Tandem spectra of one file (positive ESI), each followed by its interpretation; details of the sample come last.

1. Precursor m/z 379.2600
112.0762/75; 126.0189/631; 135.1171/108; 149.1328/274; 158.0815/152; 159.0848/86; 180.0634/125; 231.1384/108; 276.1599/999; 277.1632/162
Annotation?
Small ions: 126.0189 C5H4NO3+, 112.0762 C6H10NO+. Observed at 2172 s.

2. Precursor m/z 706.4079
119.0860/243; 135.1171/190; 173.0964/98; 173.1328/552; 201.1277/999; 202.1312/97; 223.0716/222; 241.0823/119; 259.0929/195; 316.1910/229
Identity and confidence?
Small ions: 173.1328 C13H17+, 119.0860 C9H11+. Observed at 2171 s.

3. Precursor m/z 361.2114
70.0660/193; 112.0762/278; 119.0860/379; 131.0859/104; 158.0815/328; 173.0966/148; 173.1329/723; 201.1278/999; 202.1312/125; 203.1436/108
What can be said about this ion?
Small ions: 173.1329 C13H17+, 131.0859 C10H11+, 119.0860 C9H11+, 112.0762 C6H10NO+, 70.0660 C4H8N+. Observed at 2172 s.

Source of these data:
Organism or sample type: Aspergillus aculeatus
MS platform: Q Exactive
Project: FAC-MS A terreus
Repository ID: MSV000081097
